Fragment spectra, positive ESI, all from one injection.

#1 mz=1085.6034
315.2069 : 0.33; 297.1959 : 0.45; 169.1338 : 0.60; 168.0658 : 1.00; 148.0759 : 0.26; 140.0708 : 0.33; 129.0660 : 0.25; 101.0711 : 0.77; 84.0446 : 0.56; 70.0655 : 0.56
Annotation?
Small ions: 169.1338 C9H17N2O+, 168.0658 C8H10NO3+, 140.0708 C7H10NO2+, 129.0660 C5H9N2O2+, 101.0711 C4H9N2O+, 84.0446 C4H6NO+, 70.0655 C4H8N+. Possible markers: 84.0446 (glutamate or glutamine fragment), 70.0655 (proline immonium). Eluted at 228 s.

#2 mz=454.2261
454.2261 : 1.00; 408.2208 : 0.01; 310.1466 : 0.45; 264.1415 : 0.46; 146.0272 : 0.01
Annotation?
Formula candidates: C23H36NO6S+ 0.83. If right, neutral C23H35NO6S, [M+H]+. Under C23H36NO6S+: fragment formulas: 310.1466 C16H24NO3S+, 264.1415 C15H22NOS+. Eluted at 288 s.

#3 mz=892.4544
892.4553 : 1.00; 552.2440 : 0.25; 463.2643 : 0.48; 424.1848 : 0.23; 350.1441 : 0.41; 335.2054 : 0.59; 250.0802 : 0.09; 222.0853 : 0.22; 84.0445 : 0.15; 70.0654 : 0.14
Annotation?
Small ions: 84.0445 C4H6NO+, 70.0654 C4H8N+. Possible markers: 84.0445 (glutamate or glutamine fragment), 70.0654 (proline immonium). Eluted at 206 s.

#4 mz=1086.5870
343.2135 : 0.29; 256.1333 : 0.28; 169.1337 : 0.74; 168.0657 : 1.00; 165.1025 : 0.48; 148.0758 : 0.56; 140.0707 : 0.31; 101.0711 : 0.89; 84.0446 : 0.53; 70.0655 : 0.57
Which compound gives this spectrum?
Small ions: 169.1337 C9H17N2O+, 168.0657 C8H10NO3+, 165.1025 C9H13N2O+, 140.0707 C7H10NO2+, 101.0711 C4H9N2O+, 84.0446 C4H6NO+, 70.0655 C4H8N+. Possible markers: 84.0446 (glutamate or glutamine fragment), 70.0655 (proline immonium). Eluted at 254 s.

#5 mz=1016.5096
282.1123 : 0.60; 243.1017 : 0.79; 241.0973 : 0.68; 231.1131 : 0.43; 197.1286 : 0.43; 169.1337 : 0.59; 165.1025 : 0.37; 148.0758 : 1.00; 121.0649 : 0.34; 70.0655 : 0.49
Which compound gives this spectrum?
Small ions: 169.1337 C9H17N2O+, 165.1025 C9H13N2O+, 121.0649 C8H9O+, 70.0655 C4H8N+. Possible markers: 70.0655 (proline immonium). Eluted at 213 s.

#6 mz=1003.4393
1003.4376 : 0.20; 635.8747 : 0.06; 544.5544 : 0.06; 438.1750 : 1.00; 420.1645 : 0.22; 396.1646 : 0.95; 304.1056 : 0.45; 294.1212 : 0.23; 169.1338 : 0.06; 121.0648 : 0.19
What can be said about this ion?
Small ions: 169.1338 C9H17N2O+, 121.0648 C8H9O+. Eluted at 207 s.

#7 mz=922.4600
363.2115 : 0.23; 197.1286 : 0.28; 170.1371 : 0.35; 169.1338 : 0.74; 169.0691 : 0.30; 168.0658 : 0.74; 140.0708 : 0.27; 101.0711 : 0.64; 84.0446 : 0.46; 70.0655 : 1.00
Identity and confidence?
Small ions: 169.1338 C9H17N2O+, 168.0658 C8H10NO3+, 140.0708 C7H10NO2+, 101.0711 C4H9N2O+, 84.0446 C4H6NO+, 70.0655 C4H8N+. Possible markers: 84.0446 (glutamate or glutamine fragment), 70.0655 (proline immonium). Eluted at 218 s.

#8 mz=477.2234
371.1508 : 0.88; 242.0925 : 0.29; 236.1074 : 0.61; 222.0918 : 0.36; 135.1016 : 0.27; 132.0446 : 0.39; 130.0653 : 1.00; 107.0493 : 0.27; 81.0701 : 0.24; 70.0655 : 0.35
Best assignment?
Small ions: 135.1016 C6H15O3+, 130.0653 C9H8N+, 107.0493 C7H7O+, 81.0701 C6H9+, 70.0655 C4H8N+. Possible markers: 130.0653 (indole methylene), 70.0655 (proline immonium). Formula candidates: C24H33N2O8+ 0.29. Eluted at 205 s.

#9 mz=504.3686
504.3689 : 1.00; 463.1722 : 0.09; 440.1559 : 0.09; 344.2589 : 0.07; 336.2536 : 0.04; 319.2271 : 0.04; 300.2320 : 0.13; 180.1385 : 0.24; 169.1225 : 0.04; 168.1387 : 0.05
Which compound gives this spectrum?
Ion formula probably C30H50NO5+. (p = 0.57). Eluted at 314 s.
Annotated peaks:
168.1387: C10H18NO+
169.1225: C10H17O2+
180.1385: C11H18NO+
300.2320: C20H30NO+
319.2271: C20H31O3+ (C10H19NO2 lost)
336.2536: C20H34NO3+ (C10H16O2 lost)
344.2589: C22H34NO2+ (C8H16O3 lost)
504.3689: C30H50NO5+ (precursor)

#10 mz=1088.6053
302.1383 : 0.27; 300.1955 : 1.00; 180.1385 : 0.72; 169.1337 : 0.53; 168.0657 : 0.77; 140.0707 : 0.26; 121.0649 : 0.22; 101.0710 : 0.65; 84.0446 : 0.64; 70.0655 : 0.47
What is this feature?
Small ions: 169.1337 C9H17N2O+, 168.0657 C8H10NO3+, 140.0707 C7H10NO2+, 121.0649 C8H9O+, 101.0710 C4H9N2O+, 84.0446 C4H6NO+, 70.0655 C4H8N+. Possible markers: 84.0446 (glutamate or glutamine fragment), 70.0655 (proline immonium). Eluted at 262 s.

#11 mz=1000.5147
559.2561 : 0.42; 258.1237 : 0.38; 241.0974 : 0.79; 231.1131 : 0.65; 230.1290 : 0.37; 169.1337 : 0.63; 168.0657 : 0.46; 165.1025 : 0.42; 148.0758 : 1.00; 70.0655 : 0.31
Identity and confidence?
Small ions: 169.1337 C9H17N2O+, 168.0657 C8H10NO3+, 165.1025 C9H13N2O+, 70.0655 C4H8N+. Possible markers: 70.0655 (proline immonium). Eluted at 228 s.

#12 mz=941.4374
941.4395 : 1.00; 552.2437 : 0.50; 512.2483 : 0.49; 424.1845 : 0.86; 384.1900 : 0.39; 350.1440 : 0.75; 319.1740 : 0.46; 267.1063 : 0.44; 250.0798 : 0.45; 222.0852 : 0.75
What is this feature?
No confident match or formula. Eluted at 213 s.

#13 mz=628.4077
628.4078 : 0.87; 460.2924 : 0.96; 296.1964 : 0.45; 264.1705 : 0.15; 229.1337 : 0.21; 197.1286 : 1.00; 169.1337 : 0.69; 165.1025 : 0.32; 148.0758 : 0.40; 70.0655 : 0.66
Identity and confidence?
Ion formula probably C34H54N5O6+. (p = 0.51). Eluted at 262 s.
Annotated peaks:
70.0655: C4H8N+
148.0758: C9H10NO+
165.1025: C9H13N2O+
169.1337: C9H17N2O+
197.1286: C10H17N2O2+
229.1337: C14H17N2O+
264.1705: C14H22N3O2+
296.1964: C15H26N3O3+
460.2924: C24H38N5O4+ (C10H16O2 lost)
628.4078: C34H54N5O6+ (precursor)

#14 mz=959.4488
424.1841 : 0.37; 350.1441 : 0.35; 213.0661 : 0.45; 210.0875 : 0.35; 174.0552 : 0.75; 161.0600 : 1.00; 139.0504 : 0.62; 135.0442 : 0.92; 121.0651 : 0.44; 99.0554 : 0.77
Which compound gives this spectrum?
Small ions: 139.0504 C6H7N2O2+, 121.0651 C8H9O+, 99.0554 C4H7N2O+. Eluted at 204 s.

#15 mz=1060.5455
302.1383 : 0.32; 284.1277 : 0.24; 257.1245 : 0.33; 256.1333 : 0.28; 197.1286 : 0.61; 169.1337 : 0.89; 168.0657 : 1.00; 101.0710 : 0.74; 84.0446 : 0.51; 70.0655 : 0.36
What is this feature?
Small ions: 169.1337 C9H17N2O+, 168.0657 C8H10NO3+, 101.0710 C4H9N2O+, 84.0446 C4H6NO+, 70.0655 C4H8N+. Possible markers: 84.0446 (glutamate or glutamine fragment), 70.0655 (proline immonium). Eluted at 214 s.

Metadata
Organism or sample type: Methylobacter tundripaludum
Instrument: Q-Exactive
Preparation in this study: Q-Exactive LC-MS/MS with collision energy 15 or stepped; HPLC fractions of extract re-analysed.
Method: stepped collision energy
Study: Methylobacter Natural Product Discovery
